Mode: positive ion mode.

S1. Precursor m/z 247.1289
MAIN PEAKS (above 20% of base peak): 72.081 [C4H10N+ loss of C6H9NO5], 84.044 [C4H6NO+ loss of C6H13NO4], 118.086 [C5H12NO2+ loss of C5H7NO3], 183.113 [C9H15N2O2+ loss of CH2O2 + H2O], 229.118 [C10H17N2O4+ loss of H2O] | OTHER PEAKS (below 20%): 55.055, 56.050 [C3H6N+ loss of C7H13NO5], 86.096, 102.055 [C4H8NO2+ loss of C6H11NO3], 138.091 [C8H12NO+ loss of C2H7NO4], 155.118 [C8H15N2O+ loss of C2H4O4], 211.108 [C10H15N2O3+ loss of 2 H2O], 247.129 [C10H19N2O5+ precursor]
Identity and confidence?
[M+H]+ of C10H18N2O5; a weak lead is H-glu-val-oh, CC(C)C(NC(=O)C(N)CCC(=O)O)C(=O)O or something close to it. Class: Carboxylic acids and derivatives. Confidence 0.66. RT = 64 s.
Structure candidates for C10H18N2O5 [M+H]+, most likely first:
  H-glu-val-oh, CC(C)C(NC(=O)C(N)CCC(=O)O)C(=O)O: 0.66
  gamma-glutamylvaline, CC(C)C(NC(=O)CCC(N)C(=O)O)C(=O)O: 0.04
  something else: 0.30

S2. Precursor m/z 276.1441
MAIN PEAKS (above 20% of base peak): 72.081 [C4H10N+], 86.096 [C5H12N+ loss of C7H10O6], 131.081, 138.055 [C7H8NO2+ loss of C5H14O4], 143.118, 159.076, 171.112, 230.138 [C11H20NO4+ loss of CH2O2], 258.132 [C12H20NO5+ loss of H2O], 276.144 [C12H22NO6+ precursor] | OTHER PEAKS (below 20%): 60.045 [C2H6NO+], 70.065 [C4H8N+], 74.060 [C3H8NO+], 75.055, 84.044 [C4H6NO+ loss of C8H16O5], 84.081 [C5H10N+ loss of C7H12O6], 88.039 [C3H6NO2+ loss of C9H16O4], 96.044 [C5H6NO+ loss of C7H16O5], 97.029 [C5H5O2+ loss of C7H17NO4], 118.086 [C5H12NO2+ loss of C7H10O4], 126.055 [C6H8NO2+ loss of C6H14O4], 129.102, 132.102 [C6H14NO2+ loss of C6H8O4], 136.076 [C8H10NO+ loss of C4H12O5], 144.065 [C6H10NO3+ loss of C6H12O3], 173.128, 186.076 [C8H12NO4+ loss of C4H10O2], 212.129 [C11H18NO3+ loss of CH2O2 + H2O]
What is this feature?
Composition C12H22NO6+; not identified further. This scan alone may not settle the call. Confidence 0.93. RT = 73 s

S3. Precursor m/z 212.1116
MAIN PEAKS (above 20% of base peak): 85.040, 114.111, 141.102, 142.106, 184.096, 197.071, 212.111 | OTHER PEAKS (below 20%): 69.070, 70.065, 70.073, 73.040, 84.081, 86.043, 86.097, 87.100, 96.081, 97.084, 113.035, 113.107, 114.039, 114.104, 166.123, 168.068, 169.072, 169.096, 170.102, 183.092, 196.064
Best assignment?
Composition C10H15N2O3+; not identified further. The selected precursor is its M+1 isotope peak. RT = 157 s

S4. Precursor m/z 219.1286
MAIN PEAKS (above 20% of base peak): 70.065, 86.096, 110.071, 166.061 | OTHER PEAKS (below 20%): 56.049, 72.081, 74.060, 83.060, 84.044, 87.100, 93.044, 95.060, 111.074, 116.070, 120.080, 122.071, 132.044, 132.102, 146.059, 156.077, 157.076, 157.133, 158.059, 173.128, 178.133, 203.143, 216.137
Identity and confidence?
Possibly a dimer of the ion at 110.071. Low-mass fragments fit 86.096 C5H12N+, 70.065 C4H8N+. Possible markers: 86.096 (leucine or isoleucine immonium), 70.065 (proline immonium). RT = 172 s

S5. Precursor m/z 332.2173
MAIN PEAKS (above 20% of base peak): 72.081 [C4H10N+], 86.096 [C5H12N+], 185.164 [C10H21N2O+ loss of C5H9NO4], 213.159 [C11H21N2O2+ loss of C4H9NO3] | OTHER PEAKS (below 20%): 69.070 [C5H9+], 70.065 [C4H8N+], 110.071, 120.065, 201.123, 219.133 [C9H19N2O4+ loss of C6H11NO], 314.207 [C15H28N3O4+ loss of H2O], 332.217 [C15H30N3O5+ precursor]
Best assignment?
C15H30N3O5+; most likely C15H29N3O5 as [M+H]+. No structure assigned. Confidence 0.96. RT = 177 s.
Structure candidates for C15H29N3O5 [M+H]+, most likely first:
  Ile-Ile-Ser, CCC(C)C(N)C(=O)NC(C(=O)NC(CO)C(=O)O)C(C)CC: 0.09
  Ile-Leu-Ser, CCC(C)C(N)C(=O)NC(CC(C)C)C(=O)NC(CO)C(=O)O: 0.08
  Leu-Ile-Ser, CCC(C)C(NC(=O)C(N)CC(C)C)C(=O)NC(CO)C(=O)O: 0.07
  Leu-Leu-Ser, CC(C)CC(N)C(=O)NC(CC(C)C)C(=O)NC(CO)C(=O)O: 0.05
  something else: 0.71

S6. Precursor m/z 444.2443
MAIN PEAKS (above 20% of base peak): 70.065 [C4H8N+], 147.076 [C5H11N2O3+], 244.128 [C10H18N3O4+] | OTHER PEAKS (below 20%): 60.044, 71.068, 72.081, 84.044 [C4H6NO+], 84.081 [C5H10N+], 86.096 [C5H12N+], 129.102 [C6H13N2O+], 130.050 [C5H8NO3+], 140.070 [C7H10NO2+], 173.128 [C8H17N2O2+], 184.108, 185.092, 215.138 [C10H19N2O3+], 227.102 [C10H15N2O4+], 229.154 [C11H21N2O3+], 230.113 [C9H16N3O4+], 231.116, 232.118, 426.234
Identity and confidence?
C19H34N5O7+; most likely C19H33N5O7 as [M+H]+. No structure assigned. This scan alone may not settle the call. Confidence 0.86. RT = 177 s

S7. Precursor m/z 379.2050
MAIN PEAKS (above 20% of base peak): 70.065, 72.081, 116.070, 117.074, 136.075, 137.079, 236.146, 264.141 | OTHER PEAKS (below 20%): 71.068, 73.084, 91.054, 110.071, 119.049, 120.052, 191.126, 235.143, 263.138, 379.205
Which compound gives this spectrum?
[M+H]+ of C19H27N3O5; a weak lead is Tyr-Val-Pro, CC(C)C(NC(=O)C(N)Cc1ccc(O)cc1)C(=O)N1CCCC1C(=O)O or something close to it. Class: Carboxylic acids and derivatives. The selected precursor is its M+1 isotope peak. Confidence 0.52. RT = 183 s

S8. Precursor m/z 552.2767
MAIN PEAKS (above 20% of base peak): 110.071 [C5H8N3+], 552.276 [C24H38N7O8+ precursor] | OTHER PEAKS (below 20%): 56.050, 83.060, 86.096 [C5H12N+], 93.044, 128.070, 156.076 [C6H10N3O2+], 181.107, 185.092 [C8H13N2O3+], 209.103, 213.086 [C9H13N2O4+], 227.113
Annotation?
Tentative composition C24H38N7O8+. Class: Polypeptides. Confidence 0.82. RT = 187 s

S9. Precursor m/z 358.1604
MAIN PEAKS (above 20% of base peak): 70.065 [C4H8N+], 84.044 [C4H6NO+], 86.096 [C5H12N+], 88.039 [C3H6NO2+], 134.044 [C4H8NO4+], 150.058, 181.097 [C9H13N2O2+ loss of C6H11NO5], 197.128 [C10H17N2O2+ loss of C5H7NO5], 209.091 [C10H13N2O3+ loss of C5H11NO4] | OTHER PEAKS (below 20%): 56.050 [C3H6N+], 61.011, 72.081, 74.023 [C2H4NO2+], 84.081, 102.055, 104.053, 116.034 [C4H6NO3+], 116.070 [C5H10NO2+], 129.065 [C5H9N2O2+], 133.031, 141.065 [C6H9N2O2+], 199.108, 225.123 [C11H17N2O3+ loss of C4H7NO4], 227.102, 243.133, 340.134
What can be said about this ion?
C15H24N3O7+; most likely C15H23N3O7 as [M+H]+. No structure assigned. Confidence 0.86. RT = 187 s.
Structure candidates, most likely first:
  CC(C)CC(NC(=O)C1CCC(=O)N1)C(=O)NC(CC(=O)O)C(=O)O as [M+H]+ (in silico): 0.16
  Glu-Leu-Asp, CC(C)CC(NC(=O)C(N)CCC(=O)O)C(=O)NC(CC(=O)O)C(=O)O as [M+H-H2O]+: 0.04
  something else: 0.80

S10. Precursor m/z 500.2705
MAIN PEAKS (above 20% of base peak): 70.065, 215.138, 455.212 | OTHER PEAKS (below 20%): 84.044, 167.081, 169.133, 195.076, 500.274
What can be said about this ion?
Precursor loses C2H7N to 455.212. Low-mass fragments fit 84.044 C4H6NO+, 70.065 C4H8N+. Possible markers: 70.065 (proline immonium). RT = 197 s

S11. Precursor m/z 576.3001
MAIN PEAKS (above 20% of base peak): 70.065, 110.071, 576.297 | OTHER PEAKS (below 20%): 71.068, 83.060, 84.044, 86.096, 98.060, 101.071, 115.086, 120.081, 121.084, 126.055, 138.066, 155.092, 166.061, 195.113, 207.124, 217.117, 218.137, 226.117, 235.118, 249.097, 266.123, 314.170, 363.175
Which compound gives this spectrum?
Low-mass fragments fit 120.081 C8H10N+, 101.071 C4H9N2O+, 84.044 C4H6NO+, 70.065 C4H8N+. Possible markers: 70.065 (proline immonium). RT = 200 s

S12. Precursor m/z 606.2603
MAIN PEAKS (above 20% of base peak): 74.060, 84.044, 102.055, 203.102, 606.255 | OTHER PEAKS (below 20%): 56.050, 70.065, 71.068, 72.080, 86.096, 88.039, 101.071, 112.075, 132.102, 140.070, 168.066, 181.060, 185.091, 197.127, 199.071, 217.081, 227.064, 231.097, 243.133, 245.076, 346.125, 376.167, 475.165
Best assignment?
Low-mass fragments fit 102.055 C4H8NO2+, 101.071 C4H9N2O+, 88.039 C3H6NO2+, 86.096 C5H12N+, 84.044 C4H6NO+, 74.060 C3H8NO+, 72.080 C4H10N+, 70.065 C4H8N+, 56.050 C3H6N+. Possible markers: 86.096 (leucine or isoleucine immonium), 84.044 (glutamate or glutamine fragment), 70.065 (proline immonium). Candidate ion formulas, none certain: C24H40N5O13+ (100% of fragment height); C36H36N3O6+ (97% of fragment height). RT = 201 s

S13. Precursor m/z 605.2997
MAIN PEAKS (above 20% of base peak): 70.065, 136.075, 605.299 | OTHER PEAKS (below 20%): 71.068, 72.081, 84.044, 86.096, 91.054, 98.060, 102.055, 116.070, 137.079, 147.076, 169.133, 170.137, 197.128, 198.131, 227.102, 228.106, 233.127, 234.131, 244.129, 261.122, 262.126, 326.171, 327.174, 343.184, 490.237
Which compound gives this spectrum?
[M+H]+ of C29H41N5O9; a weak lead is beta-casochemotide-1, CC(C)C(NC(=O)C1CCCN1C(=O)C(N)Cc1ccc(O)cc1)C(=O)NC(CCC(=O)O)C(=O)N1CCCC1C(=O)O or something close to it. The selected precursor is its M+1 isotope peak. Confidence 0.69. RT = 211 s

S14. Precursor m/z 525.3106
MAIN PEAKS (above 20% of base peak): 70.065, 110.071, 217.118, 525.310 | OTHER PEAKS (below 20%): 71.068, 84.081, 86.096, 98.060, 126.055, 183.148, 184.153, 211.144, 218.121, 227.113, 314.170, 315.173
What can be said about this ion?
C25H42N5O7+; most likely C25H41N5O7 as [M+H]+. No structure assigned. Class: Polypeptides. The selected precursor is its M+1 isotope peak. Confidence 0.93. RT = 212 s

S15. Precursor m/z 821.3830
MAIN PEAKS (above 20% of base peak): 70.065 [C4H8N+], 821.383 [C37H57N8O11S+ precursor] | OTHER PEAKS (below 20%): 56.050 [C3H6N+], 72.080 [C4H10N+], 84.044 [C4H6NO+], 91.054, 98.060 [C5H8NO+], 101.071 [C4H9N2O+], 115.086 [C5H11N2O+], 118.086 [C5H12NO2+], 120.081 [C8H10N+], 126.054 [C6H8NO2+], 158.096 [C11H12N+], 175.086, 186.092, 195.113, 198.124 [C9H16N3O2+], 203.117 [C12H15N2O+], 226.118 [C10H16N3O3+], 267.115, 313.150, 315.165, 323.171, 328.165, 411.258, 428.214, 430.227, 527.280
What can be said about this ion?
Tentative composition C37H57N8O11S+. Confidence 0.59. RT = 242 s

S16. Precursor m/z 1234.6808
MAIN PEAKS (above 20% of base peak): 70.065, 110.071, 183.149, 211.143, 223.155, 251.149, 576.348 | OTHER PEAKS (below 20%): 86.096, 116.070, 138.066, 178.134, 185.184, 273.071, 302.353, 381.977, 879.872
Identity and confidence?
Low-mass fragments fit 116.070 C5H10NO2+, 86.096 C5H12N+, 70.065 C4H8N+. Possible markers: 70.065 (proline immonium). RT = 248 s

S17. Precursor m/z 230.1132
MAIN PEAKS (above 20% of base peak): 70.065 [C4H8N+ loss of C5H8N2O4] | OTHER PEAKS (below 20%): 71.068, 133.060 [C4H9N2O3+ loss of C5H7NO], 213.086 [C9H13N2O4+ loss of NH3], 230.113 [C9H16N3O4+ precursor]
What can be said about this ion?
[M+H]+ of C9H15N3O4; a weak lead is prolylasparagine, NC(=O)CC(NC(=O)C1CCCN1)C(=O)O or something close to it. Confidence 0.69. RT = 249 s.
Structure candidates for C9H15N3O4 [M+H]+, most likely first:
  prolylasparagine, NC(=O)CC(NC(=O)C1CCCN1)C(=O)O: 0.69
  something else: 0.31

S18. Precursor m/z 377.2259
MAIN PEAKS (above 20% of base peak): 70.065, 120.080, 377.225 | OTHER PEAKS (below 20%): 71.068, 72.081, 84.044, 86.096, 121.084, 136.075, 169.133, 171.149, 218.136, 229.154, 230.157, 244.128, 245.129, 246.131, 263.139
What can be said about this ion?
Low-mass fragments fit 120.080 C8H10N+, 72.081 C4H10N+, 70.065 C4H8N+. Possible markers: 120.080 (phenylalanine immonium), 70.065 (proline immonium). RT = 261 s

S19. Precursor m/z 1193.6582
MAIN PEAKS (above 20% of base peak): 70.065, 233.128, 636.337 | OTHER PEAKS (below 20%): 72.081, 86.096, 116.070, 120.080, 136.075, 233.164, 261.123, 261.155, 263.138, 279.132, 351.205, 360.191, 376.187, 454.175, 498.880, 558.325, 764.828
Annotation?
Low-mass fragments fit 120.080 C8H10N+, 116.070 C5H10NO2+, 86.096 C5H12N+, 70.065 C4H8N+. Possible markers: 70.065 (proline immonium). RT = 268 s

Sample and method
Species: Pseudomonas aeruginosa
Acquired on: Q Exactive
Preparation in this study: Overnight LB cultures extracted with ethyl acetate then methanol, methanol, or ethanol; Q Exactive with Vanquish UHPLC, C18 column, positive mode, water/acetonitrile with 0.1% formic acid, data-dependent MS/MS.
Material: culture
Health: cystic fibrosis clinical isolate
Strain: isolate VVP77
Medium: Lysogeny Broth (LB)
Extract: ethyl acetate then methanol
Title: P aeruginosa specialized metabolome
MassIVE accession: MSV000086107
